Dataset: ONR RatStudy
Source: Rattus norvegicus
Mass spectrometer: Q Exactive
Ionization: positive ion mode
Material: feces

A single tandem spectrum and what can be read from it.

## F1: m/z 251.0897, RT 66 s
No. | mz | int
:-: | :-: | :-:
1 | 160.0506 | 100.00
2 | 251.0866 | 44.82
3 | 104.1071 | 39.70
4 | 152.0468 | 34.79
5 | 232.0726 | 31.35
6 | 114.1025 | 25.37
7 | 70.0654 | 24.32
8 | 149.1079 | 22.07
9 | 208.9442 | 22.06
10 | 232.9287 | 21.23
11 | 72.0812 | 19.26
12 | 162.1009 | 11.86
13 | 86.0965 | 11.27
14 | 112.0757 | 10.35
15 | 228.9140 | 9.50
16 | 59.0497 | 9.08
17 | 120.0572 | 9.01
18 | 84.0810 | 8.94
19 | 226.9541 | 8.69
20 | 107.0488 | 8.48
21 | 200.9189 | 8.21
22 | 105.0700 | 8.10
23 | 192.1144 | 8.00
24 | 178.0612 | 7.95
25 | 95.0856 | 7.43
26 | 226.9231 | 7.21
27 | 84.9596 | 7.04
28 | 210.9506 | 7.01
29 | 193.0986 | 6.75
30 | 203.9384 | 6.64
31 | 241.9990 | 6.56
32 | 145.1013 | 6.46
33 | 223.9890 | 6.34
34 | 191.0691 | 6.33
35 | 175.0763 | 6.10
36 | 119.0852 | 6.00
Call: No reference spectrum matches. No confident formula. By mass alone: 145.1013 C11H13+, 119.0852 C9H11+, 105.0700 C8H9+, 104.1071 C5H14NO+, 95.0856 C7H11+, 86.0965 C5H12N+, 84.0810 C5H10N+, 72.0812 C4H10N+, 70.0654 C4H8N+, 59.0497 C3H7O+.
